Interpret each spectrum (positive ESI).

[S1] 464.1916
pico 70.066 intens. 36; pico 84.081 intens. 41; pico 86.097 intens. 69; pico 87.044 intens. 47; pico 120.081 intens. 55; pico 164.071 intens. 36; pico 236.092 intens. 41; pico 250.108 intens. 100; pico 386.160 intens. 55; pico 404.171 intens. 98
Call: Likely formula C23H29NO9 ([M+H]+, ion C23H30NO9+). Confidence 0.78. It comes off at 2.6 min.
Peak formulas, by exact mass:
- 404.171 C21H26NO7+ (C2H4O2 lost)
- 386.160 C21H24NO6+ (C2H6O3 lost)
- 250.108 C13H16NO4+
- 236.092 C12H14NO4+
- 164.071 C9H10NO2+
- 120.081 C8H10N+
- 87.044 C4H7O2+
- 86.097 C5H12N+
- 84.081 C5H10N+
- 70.066 C4H8N+

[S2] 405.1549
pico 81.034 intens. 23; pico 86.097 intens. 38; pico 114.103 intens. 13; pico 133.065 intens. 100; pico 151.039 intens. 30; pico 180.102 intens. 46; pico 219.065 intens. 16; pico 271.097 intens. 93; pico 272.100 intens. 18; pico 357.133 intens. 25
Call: Low-mass fragments fit 114.103 C5H12N3+, 86.097 C5H12N+, 81.034 C5H5O+. Commonly read as 86.097 (leucine or isoleucine immonium), though other structures fit. It comes off at 2.7 min.

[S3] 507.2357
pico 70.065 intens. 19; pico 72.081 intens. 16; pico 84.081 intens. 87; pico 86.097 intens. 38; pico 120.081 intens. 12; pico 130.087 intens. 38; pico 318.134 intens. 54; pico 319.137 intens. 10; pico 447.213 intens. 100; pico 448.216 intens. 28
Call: Ranked ion formulas (unconfirmed): C26H39N2O4S2+ (88% of fragment height). Low-mass fragments fit 130.087 C6H12NO2+, 120.081 C8H10N+, 86.097 C5H12N+, 84.081 C5H10N+, 72.081 C4H10N+, 70.065 C4H8N+. Commonly read as 86.097 (leucine or isoleucine immonium), 84.081 (lysine or pipecolate immonium), 70.065 (proline immonium), though other structures fit. It comes off at 2.7 min.

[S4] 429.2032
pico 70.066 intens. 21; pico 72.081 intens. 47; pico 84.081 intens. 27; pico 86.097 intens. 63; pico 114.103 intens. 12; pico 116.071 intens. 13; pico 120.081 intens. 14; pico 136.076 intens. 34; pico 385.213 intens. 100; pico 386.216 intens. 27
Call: Ranked ion formulas (unconfirmed): C23H29N2O6+ (90% of fragment height). Neutral losses: CO2 to 385.213. Low-mass fragments fit 136.076 C8H10NO+, 120.081 C8H10N+, 116.071 C5H10NO2+, 114.103 C5H12N3+, 86.097 C5H12N+, 84.081 C5H10N+, 72.081 C4H10N+, 70.066 C4H8N+. Commonly read as 136.076 (tyrosine immonium), 86.097 (leucine or isoleucine immonium), 84.081 (lysine or pipecolate immonium), though other structures fit. It comes off at 2.7 min.

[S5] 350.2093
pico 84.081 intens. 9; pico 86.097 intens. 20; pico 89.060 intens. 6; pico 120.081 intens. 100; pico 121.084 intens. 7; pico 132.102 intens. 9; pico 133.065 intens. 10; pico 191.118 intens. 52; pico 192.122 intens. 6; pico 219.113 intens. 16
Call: [M+H]+ of C18H27N3O4; a weak lead is Ala-Phe-Ile, CCC(C)C(NC(=O)C(Cc1ccccc1)NC(=O)C(C)N)C(=O)O or something close to it. Confidence 0.50. It comes off at 2.8 min.
Peak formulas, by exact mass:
- 219.113 C12H15N2O2+
- 191.118 C11H15N2O+
- 133.065 C9H9O+
- 132.102 C6H14NO2+
- 120.081 C8H10N+
- 86.097 C5H12N+
- 84.081 C5H10N+

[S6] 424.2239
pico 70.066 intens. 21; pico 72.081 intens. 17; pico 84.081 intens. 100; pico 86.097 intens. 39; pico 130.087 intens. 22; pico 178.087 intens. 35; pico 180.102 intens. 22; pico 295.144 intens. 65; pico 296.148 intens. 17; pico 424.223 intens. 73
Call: Ion formula probably C24H30N3O4+. Another ion of the same compound would help confirm this. Confidence 0.51. It comes off at 2.9 min.
Peak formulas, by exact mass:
- 424.223 C24H30N3O4+ (precursor)
- 295.144 C18H19N2O2+
- 180.102 C10H14NO2+
- 178.087 C10H12NO2+
- 130.087 C6H12NO2+
- 86.097 C5H12N+
- 84.081 C5H10N+
- 72.081 C4H10N+
- 70.066 C4H8N+

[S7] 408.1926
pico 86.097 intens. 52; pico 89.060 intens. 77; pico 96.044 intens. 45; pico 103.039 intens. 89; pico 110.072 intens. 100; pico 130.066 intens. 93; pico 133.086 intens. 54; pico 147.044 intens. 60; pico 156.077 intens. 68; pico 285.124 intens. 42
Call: Low-mass fragments fit 156.077 C6H10N3O2+, 133.086 C6H13O3+, 130.066 C9H8N+, 110.072 C5H8N3+, 103.039 C4H7O3+, 96.044 C5H6NO+, 89.060 C4H9O2+, 86.097 C5H12N+. Commonly read as 133.086 (polyethylene glycol unit), 130.066 (indole methylene), 110.072 (histidine immonium), though other structures fit. It comes off at 3.0 min.

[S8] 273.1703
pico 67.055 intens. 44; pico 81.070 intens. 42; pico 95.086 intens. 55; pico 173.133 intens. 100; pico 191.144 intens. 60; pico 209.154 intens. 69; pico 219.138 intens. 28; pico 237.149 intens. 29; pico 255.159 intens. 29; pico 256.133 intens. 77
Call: Neutral losses: H2O to 255.159, 2 H2O to 237.149, 3 H2O to 219.138, CH2O2 + H2O to 209.154. Low-mass fragments fit 95.086 C7H11+, 81.070 C6H9+, 67.055 C5H7+. It comes off at 3.0 min.

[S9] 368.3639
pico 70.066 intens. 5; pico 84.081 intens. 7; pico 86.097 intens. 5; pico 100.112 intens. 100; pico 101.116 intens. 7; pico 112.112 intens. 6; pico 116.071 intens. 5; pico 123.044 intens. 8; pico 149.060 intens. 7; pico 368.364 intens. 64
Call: Ion formula probably C22H46N3O+. Confidence 0.75. It comes off at 3.0 min.
Peak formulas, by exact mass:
- 368.364 C22H46N3O+ (precursor)
- 112.112 C7H14N+
- 100.112 C6H14N+
- 86.097 C5H12N+
- 84.081 C5H10N+
- 70.066 C4H8N+
Possible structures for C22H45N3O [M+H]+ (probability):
- C=CCCCCCCCC(=O)N(CCCCN(C)C)CCCCN(C)C (in silico), p=0.20
- other, p=0.80

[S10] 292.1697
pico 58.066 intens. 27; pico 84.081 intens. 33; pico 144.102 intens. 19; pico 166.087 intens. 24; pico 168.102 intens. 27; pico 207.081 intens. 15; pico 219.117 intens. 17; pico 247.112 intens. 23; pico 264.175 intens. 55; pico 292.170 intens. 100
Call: Ion formula probably C20H22NO+. Confidence 0.58. It comes off at 3.2 min.
Peak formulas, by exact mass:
- 292.170 C20H22NO+ (precursor)
- 264.175 C19H22N+ (CO lost)
- 247.112 C18H15O+ (C2H7N lost)
- 219.117 C17H15+ (C3H7NO lost)
- 207.081 C15H11O+ (C5H11N lost)
- 84.081 C5H10N+
- 58.066 C3H8N+
Possible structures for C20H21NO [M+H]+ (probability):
- CN(C)CCC=C1c2ccccc2C2OC2c2ccccc21, p=0.15
- CN(C)CCC=C1c2ccccc2C=Cc2ccc(O)cc21, p=0.11
- CN(C)CCC=C1c2ccccc2C=Cc2cc(O)ccc21, p=0.06
- CN(C)CCC=C1c2ccccc2C=Cc2c(O)cccc21, p=0.05
- other, p=0.63

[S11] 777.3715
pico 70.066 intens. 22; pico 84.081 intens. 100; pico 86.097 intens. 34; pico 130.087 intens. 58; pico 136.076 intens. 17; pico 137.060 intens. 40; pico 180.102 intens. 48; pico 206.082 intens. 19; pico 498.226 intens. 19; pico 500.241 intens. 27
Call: Low-mass fragments fit 137.060 C8H9O2+, 136.076 C8H10NO+, 130.087 C6H12NO2+, 86.097 C5H12N+, 84.081 C5H10N+, 70.066 C4H8N+. Commonly read as 136.076 (tyrosine immonium), 86.097 (leucine or isoleucine immonium), 84.081 (lysine or pipecolate immonium), though other structures fit. It comes off at 3.2 min.

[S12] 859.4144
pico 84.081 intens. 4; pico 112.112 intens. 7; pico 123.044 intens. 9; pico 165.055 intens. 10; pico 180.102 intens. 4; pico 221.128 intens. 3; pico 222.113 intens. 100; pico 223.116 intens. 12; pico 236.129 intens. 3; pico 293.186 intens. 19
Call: [M+H]+ of C46H58N4O12, probably O=C(CCc1ccc(O)c(O)c1)NCCCN(CCCCN(CCCNC(=O)CCc1ccc(O)c(O)c1)C(=O)CCc1ccc(O)c(O)c1)C(=O)CCc1ccc(O)c(O)c1. Confidence 0.74. It comes off at 3.2 min.
Peak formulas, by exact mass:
- 293.186 C16H25N2O3+
- 222.113 C12H16NO3+
- 165.055 C9H9O3+
- 123.044 C7H7O2+
- 112.112 C7H14N+
- 84.081 C5H10N+
Possible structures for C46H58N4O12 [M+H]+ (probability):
- O=C(CCc1ccc(O)c(O)c1)NCCCN(CCCCN(CCCNC(=O)CCc1ccc(O)c(O)c1)C(=O)CCc1ccc(O)c(O)c1)C(=O)CCc1ccc(O)c(O)c1, p=0.74
- other, p=0.26

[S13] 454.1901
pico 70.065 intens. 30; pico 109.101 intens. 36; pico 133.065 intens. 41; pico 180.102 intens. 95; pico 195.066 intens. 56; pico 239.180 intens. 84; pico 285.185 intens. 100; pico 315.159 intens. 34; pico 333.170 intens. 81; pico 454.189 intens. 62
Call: Ranked ion formulas (unconfirmed): C22H32NO7S+ (96% of fragment height). If C22H32NO7S+: fragments: 333.170 C19H25O5+, 315.159 C19H23O4+, 285.185 C19H25O2+, 239.180 C18H23+, 195.066 C10H11O4+, 180.102 C10H14NO2+, 133.065 C9H9O+, 109.101 C8H13+, 70.065 C4H8N+. It comes off at 3.3 min.

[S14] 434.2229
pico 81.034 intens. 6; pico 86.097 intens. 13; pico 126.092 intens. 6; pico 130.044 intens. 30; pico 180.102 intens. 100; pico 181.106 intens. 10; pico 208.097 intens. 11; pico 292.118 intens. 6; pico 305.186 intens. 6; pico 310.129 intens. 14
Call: Low-mass fragments fit 126.092 C7H12NO+, 86.097 C5H12N+, 81.034 C5H5O+. It comes off at 3.3 min.

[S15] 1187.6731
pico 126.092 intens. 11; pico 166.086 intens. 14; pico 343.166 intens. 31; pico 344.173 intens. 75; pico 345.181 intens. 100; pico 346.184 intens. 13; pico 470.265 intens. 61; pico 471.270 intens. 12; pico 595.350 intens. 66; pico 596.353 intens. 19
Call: Low-mass fragments fit 126.092 C7H12NO+. It comes off at 3.4 min.

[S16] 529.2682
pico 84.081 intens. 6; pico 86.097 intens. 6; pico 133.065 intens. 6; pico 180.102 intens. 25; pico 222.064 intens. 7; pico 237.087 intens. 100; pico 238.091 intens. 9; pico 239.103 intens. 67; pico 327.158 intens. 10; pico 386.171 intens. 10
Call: Low-mass fragments fit 86.097 C5H12N+, 84.081 C5H10N+. It comes off at 3.5 min.

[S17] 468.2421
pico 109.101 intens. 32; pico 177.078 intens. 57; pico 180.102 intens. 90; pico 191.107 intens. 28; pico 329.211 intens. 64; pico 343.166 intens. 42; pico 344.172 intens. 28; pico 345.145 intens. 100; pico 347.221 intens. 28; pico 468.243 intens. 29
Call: Low-mass fragments fit 109.101 C8H13+. It comes off at 3.5 min.

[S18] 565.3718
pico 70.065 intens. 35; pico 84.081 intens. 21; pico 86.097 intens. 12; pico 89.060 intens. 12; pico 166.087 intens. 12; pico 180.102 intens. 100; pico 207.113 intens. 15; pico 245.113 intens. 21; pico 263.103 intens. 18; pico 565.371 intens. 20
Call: Low-mass fragments fit 89.060 C4H9O2+, 86.097 C5H12N+, 84.081 C5H10N+, 70.065 C4H8N+. Commonly read as 84.081 (lysine or pipecolate immonium), 70.065 (proline immonium), though other structures fit. It comes off at 3.5 min.

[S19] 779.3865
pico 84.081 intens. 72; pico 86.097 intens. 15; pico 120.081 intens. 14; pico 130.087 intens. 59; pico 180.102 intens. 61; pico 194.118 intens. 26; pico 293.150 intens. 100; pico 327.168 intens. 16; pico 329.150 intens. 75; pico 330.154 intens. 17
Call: Low-mass fragments fit 130.087 C6H12NO2+, 120.081 C8H10N+, 86.097 C5H12N+, 84.081 C5H10N+. Commonly read as 84.081 (lysine or pipecolate immonium), though other structures fit. It comes off at 3.5 min.

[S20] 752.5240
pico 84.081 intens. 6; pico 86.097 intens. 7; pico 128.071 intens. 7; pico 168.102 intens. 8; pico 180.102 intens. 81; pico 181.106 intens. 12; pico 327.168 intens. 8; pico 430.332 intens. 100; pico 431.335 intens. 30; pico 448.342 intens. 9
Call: Low-mass fragments fit 128.071 C6H10NO2+, 86.097 C5H12N+, 84.081 C5H10N+. It comes off at 3.6 min.

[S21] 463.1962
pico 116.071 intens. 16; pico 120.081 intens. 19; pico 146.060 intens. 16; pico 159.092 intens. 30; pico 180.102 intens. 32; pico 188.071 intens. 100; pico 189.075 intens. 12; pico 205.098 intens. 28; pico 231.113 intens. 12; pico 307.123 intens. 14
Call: Likely formula C25H26N4O5 ([M+H]+, ion C25H27N4O5+). Confidence 0.85. It comes off at 3.6 min.
Peak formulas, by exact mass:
- 307.123 C22H15N2+
- 231.113 C13H15N2O2+
- 205.098 C11H13N2O2+
- 188.071 C11H10NO2+
- 180.102 C10H14NO2+
- 159.092 C10H11N2+
- 146.060 C9H8NO+
- 120.081 C8H10N+
- 116.071 C5H10NO2+
Possible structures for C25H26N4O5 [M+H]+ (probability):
- O=C1CCC(C(=O)NC(Cc2ccccc2)C(=O)NC(Cc2c[nH]c3ccccc23)C(=O)O)N1 (in silico), p=0.18
- O=C(CCC1NC(=O)C(Cc2ccccc2)NC1=O)NC(Cc1c[nH]c2ccccc12)C(=O)O, p=0.10
- other, p=0.72

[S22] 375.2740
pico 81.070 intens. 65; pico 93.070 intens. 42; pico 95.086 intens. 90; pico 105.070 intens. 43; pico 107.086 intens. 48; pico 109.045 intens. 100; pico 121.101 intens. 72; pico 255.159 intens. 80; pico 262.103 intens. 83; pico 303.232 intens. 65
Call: Low-mass fragments fit 121.101 C9H13+, 107.086 C8H11+, 105.070 C8H9+, 95.086 C7H11+, 93.070 C7H9+, 81.070 C6H9+. It comes off at 3.6 min.

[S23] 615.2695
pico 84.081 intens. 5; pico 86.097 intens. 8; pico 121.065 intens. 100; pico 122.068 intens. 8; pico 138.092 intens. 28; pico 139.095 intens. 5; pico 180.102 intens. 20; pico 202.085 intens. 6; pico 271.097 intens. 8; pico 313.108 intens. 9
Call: Ranked ion formulas (unconfirmed): C27H43N4O10S+ (93% of fragment height). Low-mass fragments fit 138.092 C8H12NO+, 121.065 C8H9O+, 86.097 C5H12N+, 84.081 C5H10N+. It comes off at 3.6 min.

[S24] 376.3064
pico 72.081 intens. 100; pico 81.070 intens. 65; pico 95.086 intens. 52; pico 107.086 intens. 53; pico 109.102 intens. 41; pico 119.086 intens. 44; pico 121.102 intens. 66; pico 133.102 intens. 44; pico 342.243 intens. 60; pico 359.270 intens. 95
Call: Ion formula probably C20H42NO5+. A better scan would help confirm this. Confidence 0.64. It comes off at 3.7 min.
Peak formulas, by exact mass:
- 133.102 C10H13+
- 121.102 C9H13+
- 119.086 C9H11+
- 109.102 C8H13+
- 107.086 C8H11+
- 95.086 C7H11+
- 81.070 C6H9+
- 72.081 C4H10N+

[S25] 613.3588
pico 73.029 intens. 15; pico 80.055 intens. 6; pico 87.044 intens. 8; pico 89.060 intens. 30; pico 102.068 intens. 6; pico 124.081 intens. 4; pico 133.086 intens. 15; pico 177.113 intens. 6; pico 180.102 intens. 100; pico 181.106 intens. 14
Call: Ion formula probably C33H49N4O7+. A better scan would help confirm this. Confidence 0.69. It comes off at 3.8 min.
Peak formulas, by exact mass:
- 180.102 C10H14NO2+
- 87.044 C4H7O2+
- 73.029 C3H5O2+

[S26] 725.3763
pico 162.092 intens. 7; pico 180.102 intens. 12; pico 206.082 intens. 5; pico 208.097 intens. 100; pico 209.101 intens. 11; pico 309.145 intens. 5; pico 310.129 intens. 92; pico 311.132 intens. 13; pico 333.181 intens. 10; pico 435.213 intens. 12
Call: Ranked ion formulas (unconfirmed): C38H53N4O10+ (100% of fragment height). It comes off at 3.9 min.

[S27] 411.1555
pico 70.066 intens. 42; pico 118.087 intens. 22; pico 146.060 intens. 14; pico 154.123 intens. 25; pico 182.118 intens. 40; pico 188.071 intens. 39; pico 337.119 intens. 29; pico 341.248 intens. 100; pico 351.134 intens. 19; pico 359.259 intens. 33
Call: Neutral losses: C2H4O2 to 351.134. Low-mass fragments fit 154.123 C9H16NO+, 118.087 C5H12NO2+, 70.066 C4H8N+. Commonly read as 70.066 (proline immonium), though other structures fit. It comes off at 3.9 min.

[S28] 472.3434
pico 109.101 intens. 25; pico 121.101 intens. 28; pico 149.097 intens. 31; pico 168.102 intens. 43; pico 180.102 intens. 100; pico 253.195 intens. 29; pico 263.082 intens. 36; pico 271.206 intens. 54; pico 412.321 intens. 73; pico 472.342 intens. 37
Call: Ion formula probably C29H46NO4+. A better scan would help confirm this. Confidence 0.68. It comes off at 4.0 min.
Peak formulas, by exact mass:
- 472.342 C29H46NO4+ (precursor)
- 412.321 C27H42NO2+ (C2H4O2 lost)
- 271.206 C19H27O+
- 253.195 C19H25+
- 180.102 C10H14NO2+
- 168.102 C9H14NO2+
- 149.097 C10H13O+
- 121.101 C9H13+
- 109.101 C8H13+

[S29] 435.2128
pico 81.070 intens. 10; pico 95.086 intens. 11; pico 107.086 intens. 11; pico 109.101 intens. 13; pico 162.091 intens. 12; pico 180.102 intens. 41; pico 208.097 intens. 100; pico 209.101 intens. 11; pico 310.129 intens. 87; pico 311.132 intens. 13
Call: Ion formula probably C22H31N2O7+. Confidence 0.72. It comes off at 4.0 min.
Peak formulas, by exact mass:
- 310.129 C15H20NO6+
- 208.097 C11H14NO3+
- 180.102 C10H14NO2+
- 162.091 C10H12NO+
- 109.101 C8H13+
- 107.086 C8H11+
- 95.086 C7H11+
- 81.070 C6H9+

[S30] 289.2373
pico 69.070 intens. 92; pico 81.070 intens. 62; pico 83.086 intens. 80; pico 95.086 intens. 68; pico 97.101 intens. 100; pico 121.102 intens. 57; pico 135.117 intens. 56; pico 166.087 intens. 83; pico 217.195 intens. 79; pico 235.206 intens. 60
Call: Likely formula C16H32O4 ([M+H]+, ion C16H33O4+). Confidence 1.00. It comes off at 4.0 min.
Peak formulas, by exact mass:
- 235.206 C16H27O+ (3 H2O lost)
- 217.195 C16H25+ (H8O4 lost)
- 135.117 C10H15+
- 121.102 C9H13+
- 97.101 C7H13+
- 95.086 C7H11+
- 83.086 C6H11+
- 81.070 C6H9+
- 69.070 C5H9+
Possible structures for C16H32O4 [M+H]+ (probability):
- 10,16-dihydroxyhexadecanoic acid, O=C(O)CCCCCCCCC(O)CCCCCCO, p=0.13
- 9,16-dihydroxy-palmitic acid, O=C(O)CCCCCCCC(O)CCCCCCCO, p=0.05
- 11,16-dihydroxyhexadecanoic acid, O=C(O)CCCCCCCCCC(O)CCCCCO, p=0.03
- other, p=0.79

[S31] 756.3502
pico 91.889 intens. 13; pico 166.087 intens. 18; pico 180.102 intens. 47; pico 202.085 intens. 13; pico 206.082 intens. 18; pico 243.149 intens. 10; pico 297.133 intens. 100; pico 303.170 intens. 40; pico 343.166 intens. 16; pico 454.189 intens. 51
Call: Unassigned. It comes off at 4.0 min.

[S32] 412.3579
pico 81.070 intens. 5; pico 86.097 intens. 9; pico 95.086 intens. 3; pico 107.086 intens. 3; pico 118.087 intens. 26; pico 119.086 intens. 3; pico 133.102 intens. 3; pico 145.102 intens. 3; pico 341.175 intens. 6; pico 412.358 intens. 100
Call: Low-mass fragments fit 145.102 C11H13+, 133.102 C10H13+, 119.086 C9H11+, 118.087 C5H12NO2+, 107.086 C8H11+, 95.086 C7H11+, 86.097 C5H12N+, 81.070 C6H9+. Commonly read as 86.097 (leucine or isoleucine immonium), though other structures fit. It comes off at 4.1 min.

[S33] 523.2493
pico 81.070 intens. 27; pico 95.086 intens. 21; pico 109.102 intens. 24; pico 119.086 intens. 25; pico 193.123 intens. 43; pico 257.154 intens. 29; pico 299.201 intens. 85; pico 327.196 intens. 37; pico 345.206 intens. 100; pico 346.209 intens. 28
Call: Low-mass fragments fit 119.086 C9H11+, 109.102 C8H13+, 95.086 C7H11+, 81.070 C6H9+. It comes off at 4.1 min.

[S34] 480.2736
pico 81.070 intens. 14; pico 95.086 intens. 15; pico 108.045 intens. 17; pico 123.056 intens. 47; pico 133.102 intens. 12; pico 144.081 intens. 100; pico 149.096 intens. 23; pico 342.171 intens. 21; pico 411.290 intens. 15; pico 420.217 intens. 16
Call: Low-mass fragments fit 149.096 C10H13O+, 144.081 C10H10N+, 133.102 C10H13+, 123.056 C6H7N2O+, 108.045 C6H6NO+, 95.086 C7H11+, 81.070 C6H9+. It comes off at 4.3 min.

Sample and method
Species: Homo sapiens
Mass spectrometer: Q Exactive
Preparation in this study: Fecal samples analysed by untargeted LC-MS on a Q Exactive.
Material: feces
Clinical group: inflammatory bowel disease
Data set: IBD Stool Samples Metabolomics
